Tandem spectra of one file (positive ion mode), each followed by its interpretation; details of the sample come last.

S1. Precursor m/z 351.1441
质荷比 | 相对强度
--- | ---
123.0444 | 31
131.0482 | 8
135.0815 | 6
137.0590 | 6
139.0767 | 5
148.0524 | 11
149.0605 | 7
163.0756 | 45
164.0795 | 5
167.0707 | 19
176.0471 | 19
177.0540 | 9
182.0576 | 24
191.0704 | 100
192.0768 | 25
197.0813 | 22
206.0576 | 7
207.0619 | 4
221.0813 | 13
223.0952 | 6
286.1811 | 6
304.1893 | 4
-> Likely formula C18H22O7 ([M+H]+, ion C18H23O7+). Confidence 0.85. Observed at 225 s.
Peak formulas, by exact mass: 123.0444 C7H7O2+; 135.0815 C9H11O+; 139.0767 C8H11O2+; 148.0524 C9H8O2+•; 149.0605 C9H9O2+; 163.0756 C10H11O2+; 167.0707 C9H11O3+; 176.0471 C10H8O3+•; 182.0576 C9H10O4+•; 191.0704 C11H11O3+; 197.0813 C10H13O4+; 221.0813 C12H13O4+

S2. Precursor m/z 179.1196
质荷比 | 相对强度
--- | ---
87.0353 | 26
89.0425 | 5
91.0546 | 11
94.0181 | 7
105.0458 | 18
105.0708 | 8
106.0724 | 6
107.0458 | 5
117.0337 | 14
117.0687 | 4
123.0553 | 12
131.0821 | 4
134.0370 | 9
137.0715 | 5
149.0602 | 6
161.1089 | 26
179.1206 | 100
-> Losses from the precursor: H2O to 161.1089. Fragments with one fitting formula: 137.0715 C7H9N2O+, 123.0553 C6H7N2O+, 91.0546 C7H7+. Often a marker: 91.0546 (benzyl or tropylium); isomers are possible. Formula: undetermined. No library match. Observed at 229 s.

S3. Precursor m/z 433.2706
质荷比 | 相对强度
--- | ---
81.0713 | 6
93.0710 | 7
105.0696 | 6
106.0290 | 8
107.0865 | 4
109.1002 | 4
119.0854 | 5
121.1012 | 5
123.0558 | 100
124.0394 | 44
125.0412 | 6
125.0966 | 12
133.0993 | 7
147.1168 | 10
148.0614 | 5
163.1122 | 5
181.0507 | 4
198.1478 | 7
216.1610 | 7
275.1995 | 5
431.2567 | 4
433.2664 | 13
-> Fragments with one fitting formula: 163.1122 C11H15O+, 147.1168 C11H15+, 125.0966 C8H13O+, 124.0394 C6H6NO2+, 123.0558 C6H7N2O+, 119.0854 C9H11+. Formula: undetermined. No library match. Observed at 244 s.

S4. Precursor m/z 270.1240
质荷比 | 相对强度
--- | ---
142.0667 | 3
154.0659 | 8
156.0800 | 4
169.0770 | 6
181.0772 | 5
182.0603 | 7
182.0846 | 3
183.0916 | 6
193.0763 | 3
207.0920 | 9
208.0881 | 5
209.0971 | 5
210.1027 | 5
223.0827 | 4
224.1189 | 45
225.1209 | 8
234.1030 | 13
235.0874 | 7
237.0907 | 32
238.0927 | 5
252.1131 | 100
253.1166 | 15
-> Likely formula C15H15N3O2 ([M+H]+, ion C15H16N3O2+). Confidence 0.83. Observed at 253 s.
Peak formulas, by exact mass: 154.0659 C11H8N+; 169.0770 C11H9N2+; 181.0772 C12H9N2+ loss of C3H7NO2; 182.0603 C12H8NO+ loss of C3H8N2O; 183.0916 C12H11N2+ loss of C3H5NO2; 207.0920 C14H11N2+ loss of CH5NO2; 208.0881 C13H10N3+ loss of C2H6O2; 210.1027 C13H12N3+ loss of C2H4O2; 224.1189 C14H14N3+ loss of CH2O2; 234.1030 C15H12N3+ loss of 2 H2O; 235.0874 C15H11N2O+ loss of H2O + NH3; 237.0907 C14H11N3O+•; 252.1131 C15H14N3O+ loss of H2O

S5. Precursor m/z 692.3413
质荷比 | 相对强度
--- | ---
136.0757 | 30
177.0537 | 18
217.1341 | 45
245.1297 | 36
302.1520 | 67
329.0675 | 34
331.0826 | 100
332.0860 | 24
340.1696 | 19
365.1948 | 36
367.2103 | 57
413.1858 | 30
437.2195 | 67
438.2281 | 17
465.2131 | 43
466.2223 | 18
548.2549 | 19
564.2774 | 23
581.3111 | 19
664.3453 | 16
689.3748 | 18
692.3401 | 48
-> Fragments with one fitting formula: 136.0757 C8H10NO+. Often a marker: 136.0757 (tyrosine immonium); isomers are possible. Formula: undetermined. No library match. Observed at 254 s.

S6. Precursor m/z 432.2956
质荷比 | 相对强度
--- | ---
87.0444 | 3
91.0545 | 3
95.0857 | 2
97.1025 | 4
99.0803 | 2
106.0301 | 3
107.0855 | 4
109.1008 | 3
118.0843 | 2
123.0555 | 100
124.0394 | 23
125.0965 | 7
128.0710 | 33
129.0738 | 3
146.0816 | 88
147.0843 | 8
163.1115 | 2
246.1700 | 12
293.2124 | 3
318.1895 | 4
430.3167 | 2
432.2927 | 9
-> Best ion formula, uncertain: C22H42NO7+. This scan alone may not settle the call. Confidence 0.74. Observed at 255 s.
Peak formulas, by exact mass: 107.0855 C8H11+; 124.0394 C6H6NO2+; 125.0965 C8H13O+; 128.0710 C6H10NO2+; 146.0816 C6H12NO3+; 246.1700 C12H24NO4+; 432.2927 C22H42NO7+ precursor

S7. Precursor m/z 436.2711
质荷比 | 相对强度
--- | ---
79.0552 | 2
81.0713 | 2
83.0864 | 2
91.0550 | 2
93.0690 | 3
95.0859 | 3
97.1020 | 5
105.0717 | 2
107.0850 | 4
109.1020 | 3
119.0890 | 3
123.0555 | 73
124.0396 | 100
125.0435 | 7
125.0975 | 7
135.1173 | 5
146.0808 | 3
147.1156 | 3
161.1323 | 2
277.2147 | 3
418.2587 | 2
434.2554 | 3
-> Fragments with one fitting formula: 135.1173 C10H15+, 124.0396 C6H6NO2+, 123.0555 C6H7N2O+. Ranked ion formulas (unconfirmed): C25H34N5O2+ (53% of fragment height). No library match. Observed at 258 s.

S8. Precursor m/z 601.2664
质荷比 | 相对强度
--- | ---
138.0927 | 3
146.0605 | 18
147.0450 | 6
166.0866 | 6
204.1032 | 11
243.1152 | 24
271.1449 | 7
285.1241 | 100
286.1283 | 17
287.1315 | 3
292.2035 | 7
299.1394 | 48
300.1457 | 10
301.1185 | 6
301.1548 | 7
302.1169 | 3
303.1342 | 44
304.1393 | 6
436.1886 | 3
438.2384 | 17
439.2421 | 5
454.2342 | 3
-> Best ion formula, uncertain: C33H37N4O7+. Class: Tetrapyrroles and derivatives. Confidence 0.77. Observed at 258 s.
Peak formulas, by exact mass: 146.0605 C9H8NO+; 147.0450 C9H7O2+; 166.0866 C9H12NO2+; 204.1032 C12H14NO2+; 271.1449 C16H19N2O2+; 285.1241 C16H17N2O3+; 292.2035 C16H26N3O2+; 299.1394 C17H19N2O3+; 301.1185 C16H17N2O4+; 301.1548 C17H21N2O3+; 303.1342 C16H19N2O4+

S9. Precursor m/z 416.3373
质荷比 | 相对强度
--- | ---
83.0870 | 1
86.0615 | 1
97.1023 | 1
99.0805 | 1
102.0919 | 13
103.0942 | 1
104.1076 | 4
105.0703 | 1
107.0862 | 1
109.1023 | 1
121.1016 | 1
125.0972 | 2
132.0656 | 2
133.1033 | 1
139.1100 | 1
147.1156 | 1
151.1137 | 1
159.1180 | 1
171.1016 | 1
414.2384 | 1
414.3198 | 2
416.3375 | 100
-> Ranked ion formulas (unconfirmed): C23H46NO5+ (44% of fragment height). Assuming C23H46NO5+: assigned ions: 171.1016 C9H15O3+, 159.1180 C12H15+, 132.0656 C5H10NO3+, 125.0972 C8H13O+, 121.1016 C9H13+, 109.1023 C8H13+, 107.0862 C8H11+, 105.0703 C8H9+, 104.1076 C5H14NO+, 102.0919 C5H12NO+, 99.0805 C6H11O+, 97.1023 C7H13+. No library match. Observed at 260 s.

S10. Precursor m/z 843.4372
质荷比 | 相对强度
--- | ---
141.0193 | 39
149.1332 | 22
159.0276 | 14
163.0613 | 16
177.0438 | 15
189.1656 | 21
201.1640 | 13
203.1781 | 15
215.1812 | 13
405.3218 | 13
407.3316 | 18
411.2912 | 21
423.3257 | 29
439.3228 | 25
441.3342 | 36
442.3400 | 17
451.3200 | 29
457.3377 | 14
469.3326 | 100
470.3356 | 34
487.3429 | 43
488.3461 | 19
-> Likely formula C42H66O17 ([M+H]+, ion C42H67O17+). Confidence 0.90. Observed at 263 s.
Peak formulas, by exact mass: 141.0193 C6H5O4+; 149.1332 C11H17+; 163.0613 C6H11O5+; 201.1640 C15H21+; 405.3218 C22H45O6+; 407.3316 C29H43O+; 411.2912 C27H39O3+; 423.3257 C29H43O2+; 439.3228 C29H43O3+; 469.3326 C30H45O4+; 487.3429 C30H47O5+

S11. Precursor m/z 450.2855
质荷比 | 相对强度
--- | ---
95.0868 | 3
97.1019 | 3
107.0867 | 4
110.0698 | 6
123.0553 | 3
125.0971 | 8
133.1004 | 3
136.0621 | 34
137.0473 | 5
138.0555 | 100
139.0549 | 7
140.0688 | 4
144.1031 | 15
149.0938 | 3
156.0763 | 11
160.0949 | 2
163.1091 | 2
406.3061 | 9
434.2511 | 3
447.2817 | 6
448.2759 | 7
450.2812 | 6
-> Best ion formula, uncertain: C25H40NO6+. Confidence 0.88. Observed at 267 s.
Peak formulas, by exact mass: 125.0971 C8H13O+; 138.0555 C7H8NO2+; 139.0549 C11H7+; 144.1031 C7H14NO2+; 450.2812 C25H40NO6+ precursor
Chance of each structure for C25H39NO6 [M+H]+: C=CC(=O)CCC(CC(CC)OCCC)CC(CC)C(=O)OC(=O)C=CC1CCC(=O)N1: 16%; other: 84%

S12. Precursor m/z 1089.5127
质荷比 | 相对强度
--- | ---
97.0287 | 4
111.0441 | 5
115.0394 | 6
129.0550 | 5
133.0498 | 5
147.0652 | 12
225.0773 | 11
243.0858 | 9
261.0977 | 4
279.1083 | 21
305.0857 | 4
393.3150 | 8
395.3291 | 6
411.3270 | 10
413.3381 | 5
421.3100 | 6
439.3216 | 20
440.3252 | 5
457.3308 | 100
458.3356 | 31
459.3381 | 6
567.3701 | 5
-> Likely 3-GluA-28-Xyl(1-4)Rha(1-2)Ara Medicagenic acid (NMR), CC1OC(OC2C(OC(=O)C34CCC(C)(C)CC3C3=CCC5C6(C)CC(O)C(OC7OC(C(=O)O)C(O)C(O)C7O)C(C)(C(=O)O)C6CCC5(C)C3(C)CC4)OCC(O)C2O)C(O)C(O)C1OC1OCC(O)C(O)C1O or a close isomer (C52H80O24, [M+H]+). Observed at 275 s.

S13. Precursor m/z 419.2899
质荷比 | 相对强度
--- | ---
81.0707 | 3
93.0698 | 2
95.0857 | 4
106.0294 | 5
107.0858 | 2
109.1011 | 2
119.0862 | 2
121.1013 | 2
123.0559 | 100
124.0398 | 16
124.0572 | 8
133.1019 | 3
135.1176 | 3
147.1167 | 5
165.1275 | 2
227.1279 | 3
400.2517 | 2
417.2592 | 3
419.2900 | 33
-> Ranked ion formulas (unconfirmed): C24H39N2O4+ (72% of fragment height). Assuming C24H39N2O4+: peaks explained: 147.1167 C11H15+, 124.0398 C6H6NO2+, 123.0559 C6H7N2O+, 106.0294 C6H4NO+. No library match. Observed at 280 s.

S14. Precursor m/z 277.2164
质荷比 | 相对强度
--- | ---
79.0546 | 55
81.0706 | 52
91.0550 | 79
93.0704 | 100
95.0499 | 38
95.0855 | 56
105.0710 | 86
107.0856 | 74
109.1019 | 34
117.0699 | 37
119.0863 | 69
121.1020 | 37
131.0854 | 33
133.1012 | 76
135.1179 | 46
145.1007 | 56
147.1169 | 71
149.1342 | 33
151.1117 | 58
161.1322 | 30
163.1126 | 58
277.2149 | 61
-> Fragments with one fitting formula: 163.1126 C11H15O+, 151.1117 C10H15O+, 147.1169 C11H15+, 133.1012 C10H13+, 131.0854 C10H11+, 121.1020 C9H13+, 119.0863 C9H11+, 117.0699 C9H9+, 109.1019 C8H13+, 107.0856 C8H11+, 95.0855 C7H11+, 95.0499 C6H7O+, 93.0704 C7H9+, 91.0550 C7H7+, 81.0706 C6H9+, 79.0546 C6H7+. Often a marker: 91.0550 (benzyl or tropylium); isomers are possible. Formula: undetermined. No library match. Observed at 283 s.

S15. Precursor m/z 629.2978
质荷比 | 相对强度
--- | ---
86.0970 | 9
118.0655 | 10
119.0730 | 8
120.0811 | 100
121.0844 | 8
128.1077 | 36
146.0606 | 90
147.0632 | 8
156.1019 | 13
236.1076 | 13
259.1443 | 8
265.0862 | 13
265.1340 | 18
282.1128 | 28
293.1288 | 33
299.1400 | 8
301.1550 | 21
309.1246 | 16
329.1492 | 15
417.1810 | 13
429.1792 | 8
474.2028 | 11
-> Fragments with one fitting formula: 156.1019 C8H14NO2+, 128.1077 C7H14NO+, 120.0811 C8H10N+, 118.0655 C8H8N+, 86.0970 C5H12N+. Often a marker: 120.0811 (phenylalanine immonium); isomers are possible. Formula: undetermined. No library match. Observed at 289 s.

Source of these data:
Source given for the study: Rhinoceros
Acquired on: maXis
Preparation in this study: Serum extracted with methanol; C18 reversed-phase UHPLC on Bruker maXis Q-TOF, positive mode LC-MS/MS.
Dataset: SD Zoo - Rhino serum - 2020
Tags: Rhino, serum metabolome
